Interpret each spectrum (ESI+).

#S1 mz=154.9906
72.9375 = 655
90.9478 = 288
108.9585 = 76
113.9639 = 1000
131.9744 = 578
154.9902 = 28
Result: Reads as inorganic or metal-containing ion. RT 2.2 min.

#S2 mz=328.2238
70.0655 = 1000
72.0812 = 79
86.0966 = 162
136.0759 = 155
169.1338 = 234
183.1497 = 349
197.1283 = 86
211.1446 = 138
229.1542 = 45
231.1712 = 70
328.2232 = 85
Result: Tentatively CCC(C)C(NC(=O)C1CCCN1C(=O)C(N)C(C)C)C(=O)O or a related isomer (C16H29N3O4, [M+H]+). RT 2.3 min.
Possible structures for C16H29N3O4 [M+H]+ (probability): Ile-Pro-Val, CCC(C)C(N)C(=O)N1CCCC1C(=O)NC(C(=O)O)C(C)C 28%; Leu-Pro-Val, CC(C)CC(N)C(=O)N1CCCC1C(=O)NC(C(=O)O)C(C)C 10%; CCC(C)C(NC(=O)C1CCCN1C(=O)C(N)C(C)C)C(=O)O 3%; other 59%
Peak formulas, by exact mass: 70.0655 = C4H8N+; 72.0812 = C4H10N+; 86.0966 = C5H12N+; 136.0759 = C8H10NO+; 169.1338 = C9H17N2O+; 183.1497 = C10H19N2O+; 197.1283 = C10H17N2O2+; 211.1446 = C11H19N2O2+; 229.1542 = C11H21N2O3+; 231.1712 = C11H23N2O3+; 328.2232 = C16H30N3O4+ (precursor)

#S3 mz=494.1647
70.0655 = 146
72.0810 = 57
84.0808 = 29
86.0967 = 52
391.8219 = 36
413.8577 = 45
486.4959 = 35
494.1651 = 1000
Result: Low-mass fragments fit 86.0967 C5H12N+, 84.0808 C5H10N+, 72.0810 C4H10N+, 70.0655 C4H8N+. Commonly read as 86.0967 (leucine or isoleucine immonium), 84.0808 (lysine or pipecolate immonium), 70.0655 (proline immonium), though other structures fit. Candidate ion formulas, none certain: C23H28NO11+ (score 0.31, explains 63%). RT 2.3 min.

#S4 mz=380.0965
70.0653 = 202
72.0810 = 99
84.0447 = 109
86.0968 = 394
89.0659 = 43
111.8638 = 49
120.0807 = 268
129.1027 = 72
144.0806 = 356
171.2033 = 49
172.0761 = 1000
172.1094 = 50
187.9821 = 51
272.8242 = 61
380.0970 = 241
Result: Low-mass fragments fit 144.0806 C10H10N+, 129.1027 C6H13N2O+, 120.0807 C8H10N+, 86.0968 C5H12N+, 84.0447 C4H6NO+, 72.0810 C4H10N+, 70.0653 C4H8N+. Commonly read as 120.0807 (phenylalanine immonium), 86.0968 (leucine or isoleucine immonium), 70.0653 (proline immonium), though other structures fit. Candidate ion formulas, none certain: C11H19N5O8P+ (score 0.50, explains 84%); C17H18NO9+ (score 0.29, explains 79%). RT 2.3 min.

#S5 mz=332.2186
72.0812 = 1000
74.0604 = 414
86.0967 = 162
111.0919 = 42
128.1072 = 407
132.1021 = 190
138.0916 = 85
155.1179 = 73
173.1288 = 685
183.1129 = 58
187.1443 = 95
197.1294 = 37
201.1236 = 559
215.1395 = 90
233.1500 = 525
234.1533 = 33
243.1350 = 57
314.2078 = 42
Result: Likely formula C15H29N3O5 ([M+H]+, ion C15H30N3O5+). RT 2.3 min.
Possible structures for C15H29N3O5 [M+H]+ (probability): Val-Thr-Leu, CC(C)CC(NC(=O)C(NC(=O)C(N)C(C)C)C(C)O)C(=O)O 16%; Val-Thr-Ile, CCC(C)C(NC(=O)C(NC(=O)C(N)C(C)C)C(C)O)C(=O)O 6%; other 78%
Peak formulas, by exact mass: 72.0812 = C4H10N+; 74.0604 = C3H8NO+; 86.0967 = C5H12N+; 111.0919 = C6H11N2+; 128.1072 = C7H14NO+; 132.1021 = C6H14NO2+; 138.0916 = C8H12NO+; 155.1179 = C8H15N2O+; 173.1288 = C8H17N2O2+; 183.1129 = C9H15N2O2+; 187.1443 = C9H19N2O2+; 201.1236 = C9H17N2O3+; 215.1395 = C10H19N2O3+; 233.1500 = C10H21N2O4+; 243.1350 = C11H19N2O4+; 314.2078 = C15H28N3O4+

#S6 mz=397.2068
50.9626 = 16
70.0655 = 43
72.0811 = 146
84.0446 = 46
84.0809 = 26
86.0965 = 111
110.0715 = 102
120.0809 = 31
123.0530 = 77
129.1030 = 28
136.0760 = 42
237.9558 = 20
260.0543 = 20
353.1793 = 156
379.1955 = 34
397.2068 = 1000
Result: Ion formula probably C16H30N4NaO6+. RT 2.3 min.
Peak formulas, by exact mass: 70.0655 = C4H8N+; 72.0811 = C4H10N+; 84.0446 = C4H6NO+; 84.0809 = C5H10N+; 86.0965 = C5H12N+; 110.0715 = C5H8N3+; 120.0809 = C8H10N+; 123.0530 = C4H8N2NaO+; 129.1030 = C6H13N2O+; 136.0760 = C8H10NO+; 353.1793 = C14H26N4NaO5+; 379.1955 = C16H28N4NaO5+; 397.2068 = C16H30N4NaO6+ (precursor)

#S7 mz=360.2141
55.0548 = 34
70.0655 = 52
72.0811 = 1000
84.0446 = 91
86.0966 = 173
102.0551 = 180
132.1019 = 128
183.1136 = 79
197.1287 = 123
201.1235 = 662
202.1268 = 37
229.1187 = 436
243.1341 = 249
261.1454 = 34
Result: Likely formula C16H29N3O6 ([M+H]+, ion C16H30N3O6+). RT 2.3 min.
Possible structures for C16H29N3O6 [M+H]+ (probability): Val-Glu-Ile, CCC(C)C(NC(=O)C(CCC(=O)O)NC(=O)C(N)C(C)C)C(=O)O 7%; Glu-Val-Ile, CCC(C)C(NC(=O)C(NC(=O)C(N)CCC(=O)O)C(C)C)C(=O)O 3%; other 90%
Peak formulas, by exact mass: 70.0655 = C4H8N+; 72.0811 = C4H10N+; 84.0446 = C4H6NO+; 86.0966 = C5H12N+; 102.0551 = C4H8NO2+; 132.1019 = C6H14NO2+; 183.1136 = C9H15N2O2+; 197.1287 = C10H17N2O2+; 201.1235 = C9H17N2O3+; 229.1187 = C10H17N2O4+; 243.1341 = C11H19N2O4+

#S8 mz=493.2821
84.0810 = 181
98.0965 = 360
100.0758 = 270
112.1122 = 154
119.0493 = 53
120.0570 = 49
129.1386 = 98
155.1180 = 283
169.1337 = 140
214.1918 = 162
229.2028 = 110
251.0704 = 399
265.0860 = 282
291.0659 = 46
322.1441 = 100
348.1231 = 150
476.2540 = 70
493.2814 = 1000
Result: Tentatively O=C1C2c3cc(ccc3OC2c2ccc(O)cc2)C2CC(O)=NCCCN1CCCCNCCCN2 or a related isomer (C28H36N4O4, [M+H]+). RT 2.4 min.
Possible structures for C28H36N4O4 [M+H]+ (probability): O=C1C2c3cc(ccc3OC2c2ccc(O)cc2)C2CC(O)=NCCCN1CCCCNCCCN2 28%; O=C1CC2NCCCNCCCCN(CCCN1)C(=O)C=Cc1ccc(O)c(c1)Oc1ccc2cc1 17%; O=C1CC2NCCCCNCCCN(CCCN1)C(=O)C1c3cc2ccc3OC1c1ccc(O)cc1 5%; O=C1CC2NCCCNCCCCN(CCCN1)C(=O)C1c3c(cccc32)OC1c1ccc(O)cc1 4%; other 46%
Peak formulas, by exact mass: 84.0810 = C5H10N+; 98.0965 = C6H12N+; 100.0758 = C5H10NO+; 112.1122 = C7H14N+; 119.0493 = C8H7O+; 120.0570 = C8H8O+•; 129.1386 = C7H17N2+; 155.1180 = C8H15N2O+; 169.1337 = C9H17N2O+; 214.1918 = C11H24N3O+; 229.2028 = C11H25N4O+; 251.0704 = C16H11O3+; 265.0860 = C17H13O3+; 291.0659 = C18H11O4+; 322.1441 = C20H20NO3+; 348.1231 = C21H18NO4+; 476.2540 = C28H34N3O4+; 493.2814 = C28H37N4O4+ (precursor)

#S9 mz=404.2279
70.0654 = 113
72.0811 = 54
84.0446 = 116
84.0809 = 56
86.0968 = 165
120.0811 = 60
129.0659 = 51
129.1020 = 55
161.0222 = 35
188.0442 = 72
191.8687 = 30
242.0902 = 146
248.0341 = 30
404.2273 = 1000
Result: Ion formula probably C18H31N5NaO4+. This scan alone may not settle the call. RT 2.4 min.
Possible structures for C18H31N5O4 [M+Na]+ (probability): CC(C)CC(N)C(=O)NC(Cc1cnc[nH]1)C(=O)NC(CC(C)C)C(=O)O 7%; CCC(C)C(NC(=O)C(Cc1cnc[nH]1)NC(=O)C(N)CC(C)C)C(=O)O 5%; CCC(C)C(N)C(=O)NC(Cc1cnc[nH]1)C(=O)NC(C(=O)O)C(C)CC 4%; other 84%
Peak formulas, by exact mass: 70.0654 = C4H8N+; 72.0811 = C4H10N+; 84.0446 = C4H6NO+; 84.0809 = C5H10N+; 86.0968 = C5H12N+; 120.0811 = C8H10N+; 129.0659 = C5H9N2O2+; 129.1020 = C6H13N2O+; 188.0442 = C7H7N3NaO2+; 242.0902 = C11H13N3NaO2+; 404.2273 = C18H31N5NaO4+ (precursor)

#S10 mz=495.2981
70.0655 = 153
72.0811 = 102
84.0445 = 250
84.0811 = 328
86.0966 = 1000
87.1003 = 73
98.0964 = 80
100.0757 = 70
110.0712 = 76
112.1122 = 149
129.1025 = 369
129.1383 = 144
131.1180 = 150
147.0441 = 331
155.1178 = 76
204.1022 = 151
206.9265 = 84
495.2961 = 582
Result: Ion formula probably C28H39N4O4+. This scan alone may not settle the call. RT 2.4 min.
Peak formulas, by exact mass: 70.0655 = C4H8N+; 72.0811 = C4H10N+; 84.0445 = C4H6NO+; 84.0811 = C5H10N+; 86.0966 = C5H12N+; 98.0964 = C6H12N+; 100.0757 = C5H10NO+; 110.0712 = C5H8N3+; 112.1122 = C7H14N+; 129.1025 = C6H13N2O+; 129.1383 = C7H17N2+; 131.1180 = C6H15N2O+; 147.0441 = C9H7O2+; 155.1178 = C8H15N2O+; 204.1022 = C12H14NO2+; 495.2961 = C28H39N4O4+ (precursor)

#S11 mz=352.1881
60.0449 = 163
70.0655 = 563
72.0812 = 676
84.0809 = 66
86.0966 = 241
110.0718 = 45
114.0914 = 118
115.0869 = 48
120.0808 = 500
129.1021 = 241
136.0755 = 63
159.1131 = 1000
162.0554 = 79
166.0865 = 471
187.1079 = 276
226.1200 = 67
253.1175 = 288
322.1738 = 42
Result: Tentatively Val-Ser-Phe, CC(C)C(N)C(=O)NC(CO)C(=O)NC(Cc1ccccc1)C(=O)O or a related isomer (C17H25N3O5, [M+H]+). RT 2.4 min.
Possible structures for C17H25N3O5 [M+H]+ (probability): Val-Ser-Phe, CC(C)C(N)C(=O)NC(CO)C(=O)NC(Cc1ccccc1)C(=O)O 67%; Ser-Val-Phe, CC(C)C(NC(=O)C(N)CO)C(=O)NC(Cc1ccccc1)C(=O)O 4%; other 29%
Peak formulas, by exact mass: 60.0449 = C2H6NO+; 70.0655 = C4H8N+; 72.0812 = C4H10N+; 84.0809 = C5H10N+; 86.0966 = C5H12N+; 110.0718 = C5H8N3+; 114.0914 = C6H12NO+; 115.0869 = C5H11N2O+; 120.0808 = C8H10N+; 129.1021 = C6H13N2O+; 136.0755 = C8H10NO+; 159.1131 = C7H15N2O2+; 162.0554 = C9H8NO2+; 166.0865 = C9H12NO2+; 187.1079 = C8H15N2O3+; 253.1175 = C12H17N2O4+

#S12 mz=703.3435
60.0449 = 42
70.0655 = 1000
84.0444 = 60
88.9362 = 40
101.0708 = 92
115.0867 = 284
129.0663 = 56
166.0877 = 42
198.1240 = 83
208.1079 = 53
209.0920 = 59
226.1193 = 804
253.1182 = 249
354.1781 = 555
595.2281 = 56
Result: Low-mass fragments fit 129.0663 C5H9N2O2+, 115.0867 C5H11N2O+, 101.0708 C4H9N2O+, 84.0444 C4H6NO+, 70.0655 C4H8N+. Commonly read as 70.0655 (proline immonium), though other structures fit. RT 2.4 min.

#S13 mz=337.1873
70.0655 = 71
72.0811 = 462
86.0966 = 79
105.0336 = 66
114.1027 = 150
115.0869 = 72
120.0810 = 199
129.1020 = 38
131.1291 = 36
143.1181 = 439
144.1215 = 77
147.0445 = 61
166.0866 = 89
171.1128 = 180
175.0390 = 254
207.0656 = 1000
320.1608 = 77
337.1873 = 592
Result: [M+H]+ of C16H24N4O4; probably Sinapoylagmatine, COc1cc(C=CC(=O)NCCCCN=C(N)N)cc(OC)c1O or a near isomer. RT 2.5 min.
Possible structures for C16H24N4O4 [M+H]+ (probability): Sinapoylagmatine, COc1cc(C=CC(=O)NCCCCN=C(N)N)cc(OC)c1O 33%; other 67%
Peak formulas, by exact mass: 70.0655 = C4H8N+; 72.0811 = C4H10N+; 86.0966 = C5H12N+; 105.0336 = C7H5O+; 114.1027 = C5H12N3+; 115.0869 = C5H11N2O+; 120.0810 = C8H10N+; 143.1181 = C7H15N2O+; 147.0445 = C9H7O2+; 166.0866 = C9H12NO2+; 171.1128 = C8H15N2O2+; 175.0390 = C10H7O3+; 207.0656 = C11H11O4+; 320.1608 = C16H22N3O4+; 337.1873 = C16H25N4O4+ (precursor)

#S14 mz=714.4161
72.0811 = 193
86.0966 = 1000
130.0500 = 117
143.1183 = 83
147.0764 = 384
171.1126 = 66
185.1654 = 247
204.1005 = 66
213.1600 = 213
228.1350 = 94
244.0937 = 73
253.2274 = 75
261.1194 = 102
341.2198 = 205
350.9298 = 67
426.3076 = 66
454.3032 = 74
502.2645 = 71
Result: Ion formula probably C31H56N9O10+. RT 2.5 min.
Peak formulas, by exact mass: 72.0811 = C4H10N+; 86.0966 = C5H12N+; 130.0500 = C5H8NO3+; 143.1183 = C7H15N2O+; 147.0764 = C5H11N2O3+; 171.1126 = C8H15N2O2+; 185.1654 = C10H21N2O+; 213.1600 = C11H21N2O2+; 228.1350 = C10H18N3O3+; 253.2274 = C15H29N2O+; 261.1194 = C9H17N4O5+

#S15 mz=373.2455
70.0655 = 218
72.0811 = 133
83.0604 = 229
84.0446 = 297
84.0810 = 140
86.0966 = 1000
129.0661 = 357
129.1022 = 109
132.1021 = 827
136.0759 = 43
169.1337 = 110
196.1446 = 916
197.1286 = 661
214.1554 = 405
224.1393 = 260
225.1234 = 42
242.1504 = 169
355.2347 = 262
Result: Tentatively Gln-Leu-Ile, CCC(C)C(NC(=O)C(CC(C)C)NC(=O)C(N)CCC(N)=O)C(=O)O or a related isomer (C17H32N4O5, [M+H]+). RT 2.5 min.
Possible structures for C17H32N4O5 [M+H]+ (probability): Gln-Ile-Leu, CCC(C)C(NC(=O)C(N)CCC(N)=O)C(=O)NC(CC(C)C)C(=O)O 8%; Gln-Leu-Ile, CCC(C)C(NC(=O)C(CC(C)C)NC(=O)C(N)CCC(N)=O)C(=O)O 5%; Gln-Leu-Leu, CC(C)CC(NC(=O)C(CC(C)C)NC(=O)C(N)CCC(N)=O)C(=O)O 5%; other 82%
Peak formulas, by exact mass: 70.0655 = C4H8N+; 72.0811 = C4H10N+; 83.0604 = C4H7N2+; 84.0446 = C4H6NO+; 84.0810 = C5H10N+; 86.0966 = C5H12N+; 129.0661 = C5H9N2O2+; 129.1022 = C6H13N2O+; 132.1021 = C6H14NO2+; 136.0759 = C8H10NO+; 169.1337 = C9H17N2O+; 196.1446 = C10H18N3O+; 197.1286 = C10H17N2O2+; 214.1554 = C10H20N3O2+; 224.1393 = C11H18N3O2+; 225.1234 = C11H17N2O3+; 242.1504 = C11H20N3O3+; 355.2347 = C17H31N4O4+

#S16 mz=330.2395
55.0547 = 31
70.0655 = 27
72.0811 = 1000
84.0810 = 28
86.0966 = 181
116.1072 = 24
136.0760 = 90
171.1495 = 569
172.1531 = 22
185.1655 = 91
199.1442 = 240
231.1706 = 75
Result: Likely formula C16H31N3O4 ([M+H]+, ion C16H32N3O4+). RT 2.5 min.
Possible structures for C16H31N3O4 [M+H]+ (probability): Val-Val-Leu, CC(C)CC(NC(=O)C(NC(=O)C(N)C(C)C)C(C)C)C(=O)O 29%; Val-Val-Ile, CCC(C)C(NC(=O)C(NC(=O)C(N)C(C)C)C(C)C)C(=O)O 18%; other 53%
Peak formulas, by exact mass: 72.0811 = C4H10N+; 86.0966 = C5H12N+; 136.0760 = C8H10NO+; 171.1495 = C9H19N2O+; 185.1655 = C10H21N2O+; 199.1442 = C10H19N2O2+; 231.1706 = C11H23N2O3+

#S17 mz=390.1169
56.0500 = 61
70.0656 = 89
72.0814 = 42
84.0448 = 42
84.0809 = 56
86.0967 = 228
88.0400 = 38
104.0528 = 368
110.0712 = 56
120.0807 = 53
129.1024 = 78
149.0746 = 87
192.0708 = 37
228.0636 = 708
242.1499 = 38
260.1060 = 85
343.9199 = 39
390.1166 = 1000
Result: Precursor loses C6H10O5 to 228.0636. Low-mass fragments fit 129.1024 C6H13N2O+, 120.0807 C8H10N+, 110.0712 C5H8N3+, 88.0400 C3H6NO2+, 86.0967 C5H12N+, 84.0809 C5H10N+, 84.0448 C4H6NO+, 72.0814 C4H10N+, 70.0656 C4H8N+, 56.0500 C3H6N+. Commonly read as 86.0967 (leucine or isoleucine immonium), though other structures fit. RT 2.5 min.

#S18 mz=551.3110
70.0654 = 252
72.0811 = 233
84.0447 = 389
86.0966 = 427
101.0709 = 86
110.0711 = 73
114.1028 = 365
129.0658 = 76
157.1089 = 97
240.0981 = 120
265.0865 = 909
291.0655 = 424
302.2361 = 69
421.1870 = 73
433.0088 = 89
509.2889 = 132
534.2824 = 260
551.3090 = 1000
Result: [M+H]+ of C28H38N8O4; best candidate, uncertain: Hordatine A, NC(N)=NCCCCNC(=O)C=Cc1ccc2c(c1)C(C(=O)NCCCCN=C(N)N)C(c1ccc(O)cc1)O2. RT 2.5 min.
Possible structures for C28H38N8O4 [M+H]+ (probability): Hordatine A, NC(N)=NCCCCNC(=O)C=Cc1ccc2c(c1)C(C(=O)NCCCCN=C(N)N)C(c1ccc(O)cc1)O2 70%; other 30%
Peak formulas, by exact mass: 70.0654 = C4H8N+; 72.0811 = C4H10N+; 84.0447 = C4H6NO+; 86.0966 = C5H12N+; 101.0709 = C4H9N2O+; 110.0711 = C5H8N3+; 114.1028 = C5H12N3+; 129.0658 = C5H9N2O2+; 157.1089 = C6H13N4O+; 240.0981 = C10H14N3O4+; 265.0865 = C17H13O3+; 421.1870 = C23H25N4O4+; 509.2889 = C27H37N6O4+; 534.2824 = C28H36N7O4+; 551.3090 = C28H39N8O4+ (precursor)

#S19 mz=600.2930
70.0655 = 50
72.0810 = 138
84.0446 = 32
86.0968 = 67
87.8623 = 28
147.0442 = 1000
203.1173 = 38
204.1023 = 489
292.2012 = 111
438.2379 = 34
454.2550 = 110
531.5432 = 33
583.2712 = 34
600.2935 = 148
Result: Ion formula probably C31H42N3O9+. RT 2.5 min.
Peak formulas, by exact mass: 70.0655 = C4H8N+; 72.0810 = C4H10N+; 86.0968 = C5H12N+; 147.0442 = C9H7O2+; 204.1023 = C12H14NO2+; 292.2012 = C16H26N3O2+; 454.2550 = C22H36N3O7+; 600.2935 = C31H42N3O9+ (precursor)

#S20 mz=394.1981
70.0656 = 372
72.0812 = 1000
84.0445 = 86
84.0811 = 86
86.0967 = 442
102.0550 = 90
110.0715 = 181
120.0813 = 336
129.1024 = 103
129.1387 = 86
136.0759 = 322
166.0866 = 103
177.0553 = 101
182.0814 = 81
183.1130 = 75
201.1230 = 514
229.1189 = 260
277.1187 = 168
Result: Tentatively Val-Glu-Phe, CC(C)C(N)C(=O)NC(CCC(=O)O)C(=O)NC(Cc1ccccc1)C(=O)O or a related isomer (C19H27N3O6, [M+H]+). RT 2.5 min.
Possible structures for C19H27N3O6 [M+H]+ (probability): Val-Glu-Phe, CC(C)C(N)C(=O)NC(CCC(=O)O)C(=O)NC(Cc1ccccc1)C(=O)O 68%; other 32%
Peak formulas, by exact mass: 70.0656 = C4H8N+; 72.0812 = C4H10N+; 84.0445 = C4H6NO+; 84.0811 = C5H10N+; 86.0967 = C5H12N+; 102.0550 = C4H8NO2+; 110.0715 = C5H8N3+; 120.0813 = C8H10N+; 129.1024 = C6H13N2O+; 129.1387 = C7H17N2+; 136.0759 = C8H10NO+; 166.0866 = C9H12NO2+; 177.0553 = C10H9O3+; 182.0814 = C9H12NO3+; 183.1130 = C9H15N2O2+; 201.1230 = C9H17N2O3+; 229.1189 = C10H17N2O4+; 277.1187 = C14H17N2O4+

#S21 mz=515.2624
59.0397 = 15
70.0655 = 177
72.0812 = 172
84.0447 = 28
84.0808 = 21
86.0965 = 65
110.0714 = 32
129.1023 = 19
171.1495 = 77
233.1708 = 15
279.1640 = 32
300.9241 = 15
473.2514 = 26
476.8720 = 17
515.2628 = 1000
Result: Tentatively O=C1C2c3cc(ccc3OC2c2ccc(O)cc2)C2CC(O)=NCCCN1CCCCNCCCN2 or a related isomer (C28H36N4O4, [M+Na]+). Another ion of the same compound would help confirm this. RT 2.5 min.
Peak formulas, by exact mass: 70.0655 = C4H8N+; 72.0812 = C4H10N+; 84.0447 = C4H6NO+; 84.0808 = C5H10N+; 86.0965 = C5H12N+; 110.0714 = C5H8N3+; 129.1023 = C6H13N2O+; 171.1495 = C9H19N2O+; 473.2514 = C26H34N4NaO3+; 515.2628 = C28H36N4NaO4+ (precursor)

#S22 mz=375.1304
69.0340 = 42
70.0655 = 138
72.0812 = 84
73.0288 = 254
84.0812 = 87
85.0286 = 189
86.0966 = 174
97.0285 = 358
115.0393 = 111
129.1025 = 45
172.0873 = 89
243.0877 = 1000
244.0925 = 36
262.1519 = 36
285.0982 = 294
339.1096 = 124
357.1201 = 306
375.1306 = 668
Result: Likely formula C17H18N4O6 ([M+H]+, ion C17H19N4O6+). RT 2.5 min.
Possible structures for C17H18N4O6 [M+H]+ (probability): Vitamin B2 aldehyde, Cc1cc2nc3c(=O)[nH]c(=O)nc-3n(CC(O)C(O)C(O)C=O)c2cc1C 30%; Cc1cc2nc3c(=O)[nH]c(=O)nc-3n(CC3OC(O)C(O)C3O)c2cc1C 14%; other 56%
Peak formulas, by exact mass: 69.0340 = C4H5O+; 70.0655 = C4H8N+; 72.0812 = C4H10N+; 73.0288 = C3H5O2+; 84.0812 = C5H10N+; 85.0286 = C4H5O2+; 86.0966 = C5H12N+; 97.0285 = C5H5O2+; 115.0393 = C5H7O3+; 129.1025 = C6H13N2O+; 172.0873 = C10H10N3+; 243.0877 = C12H11N4O2+; 285.0982 = C14H13N4O3+; 339.1096 = C17H15N4O4+; 357.1201 = C17H17N4O5+; 375.1306 = C17H19N4O6+ (precursor)

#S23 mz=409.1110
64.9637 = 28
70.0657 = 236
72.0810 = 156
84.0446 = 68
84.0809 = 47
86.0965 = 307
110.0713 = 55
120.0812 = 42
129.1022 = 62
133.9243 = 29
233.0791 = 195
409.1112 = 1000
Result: Precursor loses C6H8O6 to 233.0791. Low-mass fragments fit 120.0812 C8H10N+, 110.0713 C5H8N3+, 86.0965 C5H12N+, 84.0809 C5H10N+, 84.0446 C4H6NO+, 72.0810 C4H10N+, 70.0657 C4H8N+. Commonly read as 110.0713 (histidine immonium), 86.0965 (leucine or isoleucine immonium), 84.0809 (lysine or pipecolate immonium), though other structures fit. Candidate ion formulas, none certain: C15H17N6O8+ (score 0.17, explains 90%). RT 2.6 min.

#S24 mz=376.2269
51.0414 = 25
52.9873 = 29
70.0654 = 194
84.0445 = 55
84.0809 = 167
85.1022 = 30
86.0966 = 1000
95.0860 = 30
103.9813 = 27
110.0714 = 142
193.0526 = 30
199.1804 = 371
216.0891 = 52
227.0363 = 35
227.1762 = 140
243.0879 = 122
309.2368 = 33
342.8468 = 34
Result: Tentatively Leu-Ile-Met, CCC(C)C(NC(=O)C(N)CC(C)C)C(=O)NC(CCSC)C(=O)O or a related isomer (C17H33N3O4S, [M+H]+). RT 2.6 min.
Peak formulas, by exact mass: 70.0654 = C4H8N+; 84.0445 = C4H6NO+; 84.0809 = C5H10N+; 86.0966 = C5H12N+; 110.0714 = C5H8N3+; 199.1804 = C11H23N2O+; 227.1762 = C12H23N2O2+

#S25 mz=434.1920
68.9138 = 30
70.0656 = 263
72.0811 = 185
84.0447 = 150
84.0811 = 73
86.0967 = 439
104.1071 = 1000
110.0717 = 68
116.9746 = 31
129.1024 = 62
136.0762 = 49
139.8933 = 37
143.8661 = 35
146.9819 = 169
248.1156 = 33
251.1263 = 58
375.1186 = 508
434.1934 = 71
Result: Tentatively the lipid LPC 9:1;O (C17H34NO8P, [M+Na]+). RT 2.7 min.
Peak formulas, by exact mass: 70.0656 = C4H8N+; 72.0811 = C4H10N+; 84.0447 = C4H6NO+; 84.0811 = C5H10N+; 86.0967 = C5H12N+; 104.1071 = C5H14NO+; 136.0762 = C8H10NO+; 146.9819 = C2H5NaO4P+; 251.1263 = C12H20NaO4+; 375.1186 = C14H25NaO8P+; 434.1934 = C17H34NNaO8P+ (precursor)

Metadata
Organism: Mus musculus
Acquired on: Q Exactive
Preparation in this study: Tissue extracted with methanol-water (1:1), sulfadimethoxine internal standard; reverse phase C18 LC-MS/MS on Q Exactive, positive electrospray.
Extract: methanol-water (1:1)
Method: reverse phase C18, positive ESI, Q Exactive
Material: stomach
Project: ABX 3D Mouse Plates 1-16
